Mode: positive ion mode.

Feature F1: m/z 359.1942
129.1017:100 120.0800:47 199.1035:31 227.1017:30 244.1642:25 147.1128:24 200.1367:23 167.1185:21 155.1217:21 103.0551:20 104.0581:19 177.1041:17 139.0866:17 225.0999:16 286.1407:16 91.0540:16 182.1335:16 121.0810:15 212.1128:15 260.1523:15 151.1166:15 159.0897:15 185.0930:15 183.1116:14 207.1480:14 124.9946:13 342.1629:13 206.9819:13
Fragments with one fitting formula: 167.1185 C9H15N2O+, 120.0800 C8H10N+, 103.0551 C8H7+, 91.0540 C7H7+. Commonly read as 120.0800 (phenylalanine immonium), 91.0540 (benzyl or tropylium), though other structures fit. Retention 238 s.

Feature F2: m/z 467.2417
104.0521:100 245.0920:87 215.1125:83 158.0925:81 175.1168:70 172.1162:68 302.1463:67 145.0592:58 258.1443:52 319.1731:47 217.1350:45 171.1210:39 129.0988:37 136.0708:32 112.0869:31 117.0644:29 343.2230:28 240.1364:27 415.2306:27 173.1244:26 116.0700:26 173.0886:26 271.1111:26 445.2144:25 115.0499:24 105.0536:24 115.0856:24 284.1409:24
Fragments with one fitting formula: 145.0592 C5H9N2O3+, 117.0644 C4H9N2O2+, 116.0700 C5H10NO2+, 115.0856 C5H11N2O+. Retention 257 s.

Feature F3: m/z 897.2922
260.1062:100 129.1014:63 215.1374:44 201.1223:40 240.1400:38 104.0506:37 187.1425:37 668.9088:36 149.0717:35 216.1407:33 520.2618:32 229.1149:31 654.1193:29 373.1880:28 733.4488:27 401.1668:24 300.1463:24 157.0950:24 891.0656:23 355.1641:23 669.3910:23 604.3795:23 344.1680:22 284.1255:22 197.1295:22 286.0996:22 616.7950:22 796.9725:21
No confident match or formula. Retention 319 s.

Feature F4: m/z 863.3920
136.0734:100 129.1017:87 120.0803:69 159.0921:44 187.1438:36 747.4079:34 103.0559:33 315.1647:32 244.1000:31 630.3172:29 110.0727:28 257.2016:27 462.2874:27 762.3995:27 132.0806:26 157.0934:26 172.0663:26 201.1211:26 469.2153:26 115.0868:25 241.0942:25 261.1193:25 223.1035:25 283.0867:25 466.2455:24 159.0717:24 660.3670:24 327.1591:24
Fragments with one fitting formula: 132.0806 C9H10N+, 120.0803 C8H10N+, 115.0868 C5H11N2O+. Commonly read as 120.0803 (phenylalanine immonium), though other structures fit. Retention 340 s.

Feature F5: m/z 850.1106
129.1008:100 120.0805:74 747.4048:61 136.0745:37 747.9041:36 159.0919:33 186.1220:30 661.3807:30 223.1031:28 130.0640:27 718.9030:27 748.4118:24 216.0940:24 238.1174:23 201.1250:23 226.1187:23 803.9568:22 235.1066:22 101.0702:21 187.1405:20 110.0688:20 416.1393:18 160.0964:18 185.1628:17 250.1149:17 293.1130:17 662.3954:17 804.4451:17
Fragments with one fitting formula: 120.0805 C8H10N+, 101.0702 C4H9N2O+. Commonly read as 120.0805 (phenylalanine immonium), though other structures fit. Retention 342 s.

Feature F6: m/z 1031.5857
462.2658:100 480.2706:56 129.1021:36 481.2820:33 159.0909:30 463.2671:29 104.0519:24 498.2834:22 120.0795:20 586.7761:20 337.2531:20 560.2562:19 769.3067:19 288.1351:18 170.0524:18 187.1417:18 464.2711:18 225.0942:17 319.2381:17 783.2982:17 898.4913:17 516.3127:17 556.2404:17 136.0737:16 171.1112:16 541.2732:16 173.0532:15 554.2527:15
Best ion formula, uncertain: C52H91N2O14S2+. Estimated probability 0.89. Retention 350 s.
Fragment ions: 225.0942: C12H17O2S+; 171.1112: C8H15N2O2+; 159.0909: C10H11N2+; 129.1021: C6H13N2O+; 120.0795: C8H10N+; 104.0519: C4H10NS+

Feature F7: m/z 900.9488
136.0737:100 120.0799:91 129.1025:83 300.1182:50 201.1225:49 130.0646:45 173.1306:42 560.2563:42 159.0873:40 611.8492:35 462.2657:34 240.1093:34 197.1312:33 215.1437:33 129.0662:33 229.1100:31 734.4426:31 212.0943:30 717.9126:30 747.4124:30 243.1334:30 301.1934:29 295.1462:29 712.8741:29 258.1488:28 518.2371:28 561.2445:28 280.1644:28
Fragments with one fitting formula: 130.0646 C9H8N+, 129.1025 C6H13N2O+, 120.0799 C8H10N+. Commonly read as 130.0646 (indole methylene), 120.0799 (phenylalanine immonium), though other structures fit. Retention 355 s.

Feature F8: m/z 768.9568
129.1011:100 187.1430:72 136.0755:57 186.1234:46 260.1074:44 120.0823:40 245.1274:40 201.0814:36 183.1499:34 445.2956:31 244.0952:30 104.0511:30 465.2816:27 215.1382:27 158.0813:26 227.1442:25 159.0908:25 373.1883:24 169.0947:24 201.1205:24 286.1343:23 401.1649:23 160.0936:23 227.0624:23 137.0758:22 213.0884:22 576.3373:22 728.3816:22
Fragments with one fitting formula: 159.0908 C10H11N2+, 158.0813 C7H12NO3+. Commonly read as 159.0908 (tryptophan immonium), though other structures fit. Retention 362 s.

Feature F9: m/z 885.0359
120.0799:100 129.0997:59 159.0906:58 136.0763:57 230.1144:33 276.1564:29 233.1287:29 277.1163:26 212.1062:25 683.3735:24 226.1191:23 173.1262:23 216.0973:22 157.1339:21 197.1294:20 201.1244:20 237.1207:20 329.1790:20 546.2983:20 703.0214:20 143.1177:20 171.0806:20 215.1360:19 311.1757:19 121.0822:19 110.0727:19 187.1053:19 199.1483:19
Fragments with one fitting formula: 157.1339 C8H17N2O+, 136.0763 C8H10NO+, 120.0799 C8H10N+. Commonly read as 136.0763 (tyrosine immonium), 120.0799 (phenylalanine immonium), though other structures fit. Retention 363 s.

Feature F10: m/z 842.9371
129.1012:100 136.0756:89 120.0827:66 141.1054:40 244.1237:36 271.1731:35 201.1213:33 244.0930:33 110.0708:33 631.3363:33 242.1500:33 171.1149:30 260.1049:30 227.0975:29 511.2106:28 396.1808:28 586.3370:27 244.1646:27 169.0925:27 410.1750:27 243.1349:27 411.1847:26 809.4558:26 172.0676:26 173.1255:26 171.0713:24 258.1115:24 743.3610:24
Unassigned. Retention 366 s.

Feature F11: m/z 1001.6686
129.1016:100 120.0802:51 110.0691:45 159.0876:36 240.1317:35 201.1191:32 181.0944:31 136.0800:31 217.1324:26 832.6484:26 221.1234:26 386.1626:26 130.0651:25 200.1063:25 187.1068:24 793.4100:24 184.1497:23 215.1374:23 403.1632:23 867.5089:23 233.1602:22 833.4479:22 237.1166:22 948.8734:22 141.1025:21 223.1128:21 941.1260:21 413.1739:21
Fragments with one fitting formula: 141.1025 C7H13N2O+, 130.0651 C9H8N+, 120.0802 C8H10N+. Commonly read as 130.0651 (indole methylene), 120.0802 (phenylalanine immonium), though other structures fit. Retention 383 s.

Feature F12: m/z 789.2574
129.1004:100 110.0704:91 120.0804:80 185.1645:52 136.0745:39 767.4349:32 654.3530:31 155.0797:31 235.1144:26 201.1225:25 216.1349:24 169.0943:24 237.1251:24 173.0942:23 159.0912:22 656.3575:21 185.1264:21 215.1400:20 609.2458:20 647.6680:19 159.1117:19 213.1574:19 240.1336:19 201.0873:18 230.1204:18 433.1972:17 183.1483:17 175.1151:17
Fragments with one fitting formula: 120.0804 C8H10N+. Commonly read as 120.0804 (phenylalanine immonium), though other structures fit. Retention 385 s.

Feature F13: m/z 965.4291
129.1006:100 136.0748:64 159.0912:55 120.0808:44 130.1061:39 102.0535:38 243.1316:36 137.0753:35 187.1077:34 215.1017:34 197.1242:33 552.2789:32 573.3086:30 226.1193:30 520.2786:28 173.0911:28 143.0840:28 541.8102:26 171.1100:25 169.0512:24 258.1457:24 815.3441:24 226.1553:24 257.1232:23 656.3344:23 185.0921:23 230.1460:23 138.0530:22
Fragments with one fitting formula: 120.0808 C8H10N+, 102.0535 C4H8NO2+. Commonly read as 120.0808 (phenylalanine immonium), though other structures fit. Retention 387 s.

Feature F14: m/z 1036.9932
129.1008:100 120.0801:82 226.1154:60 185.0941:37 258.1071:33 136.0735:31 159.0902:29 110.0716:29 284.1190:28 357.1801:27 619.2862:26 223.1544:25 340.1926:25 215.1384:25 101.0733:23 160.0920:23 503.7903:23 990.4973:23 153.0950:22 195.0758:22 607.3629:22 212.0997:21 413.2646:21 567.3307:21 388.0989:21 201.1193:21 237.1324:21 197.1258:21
Fragments with one fitting formula: 120.0801 C8H10N+. Commonly read as 120.0801 (phenylalanine immonium), though other structures fit. Retention 388 s.

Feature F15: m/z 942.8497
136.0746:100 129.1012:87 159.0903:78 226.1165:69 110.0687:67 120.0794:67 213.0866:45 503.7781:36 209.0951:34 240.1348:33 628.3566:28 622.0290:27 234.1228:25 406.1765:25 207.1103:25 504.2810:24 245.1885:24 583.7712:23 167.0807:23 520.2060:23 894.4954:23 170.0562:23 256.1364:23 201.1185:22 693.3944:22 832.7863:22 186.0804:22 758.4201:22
Best ion formula, uncertain: C60H112NO6+. Some main peaks are unassigned, so the spectrum may be mixed. Retention 389 s.

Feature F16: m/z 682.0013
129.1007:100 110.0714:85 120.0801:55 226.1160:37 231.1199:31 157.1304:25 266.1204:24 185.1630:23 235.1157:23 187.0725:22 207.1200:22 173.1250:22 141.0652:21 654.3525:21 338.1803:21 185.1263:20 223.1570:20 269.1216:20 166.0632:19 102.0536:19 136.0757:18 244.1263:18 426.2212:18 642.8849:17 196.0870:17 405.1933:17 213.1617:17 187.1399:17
Fragments with one fitting formula: 120.0801 C8H10N+, 102.0536 C4H8NO2+. Commonly read as 120.0801 (phenylalanine immonium), though other structures fit. Retention 391 s.

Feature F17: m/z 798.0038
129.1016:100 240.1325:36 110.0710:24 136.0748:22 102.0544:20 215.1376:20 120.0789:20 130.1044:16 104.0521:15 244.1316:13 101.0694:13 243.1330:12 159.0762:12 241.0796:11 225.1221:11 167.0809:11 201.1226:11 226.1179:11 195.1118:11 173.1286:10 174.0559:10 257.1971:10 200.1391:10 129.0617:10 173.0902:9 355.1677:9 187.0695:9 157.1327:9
Fragments with one fitting formula: 102.0544 C4H8NO2+, 101.0694 C4H9N2O+. Retention 393 s.

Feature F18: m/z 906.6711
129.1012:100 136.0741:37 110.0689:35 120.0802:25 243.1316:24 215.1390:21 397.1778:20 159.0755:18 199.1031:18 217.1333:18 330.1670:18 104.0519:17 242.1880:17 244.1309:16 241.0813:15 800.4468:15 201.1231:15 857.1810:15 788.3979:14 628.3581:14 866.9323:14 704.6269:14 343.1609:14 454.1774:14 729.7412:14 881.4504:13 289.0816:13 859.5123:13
Fragments with one fitting formula: 159.0755 C6H11N2O3+, 120.0802 C8H10N+. Commonly read as 120.0802 (phenylalanine immonium), though other structures fit. Retention 394 s.

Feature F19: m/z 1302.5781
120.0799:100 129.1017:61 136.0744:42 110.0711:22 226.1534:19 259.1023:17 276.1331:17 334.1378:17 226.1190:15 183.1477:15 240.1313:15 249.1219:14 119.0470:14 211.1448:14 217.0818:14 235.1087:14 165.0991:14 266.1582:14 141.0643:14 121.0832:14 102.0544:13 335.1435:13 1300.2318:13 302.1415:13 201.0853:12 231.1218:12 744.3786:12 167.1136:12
Fragments with one fitting formula: 120.0799 C8H10N+, 102.0544 C4H8NO2+. Commonly read as 120.0799 (phenylalanine immonium), though other structures fit. Retention 395 s.

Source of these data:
Organism: Mus musculus
Acquired on: maXis
Preparation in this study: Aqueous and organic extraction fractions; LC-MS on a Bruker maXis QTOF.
Extract: aqueous
Title: Mouse dataset
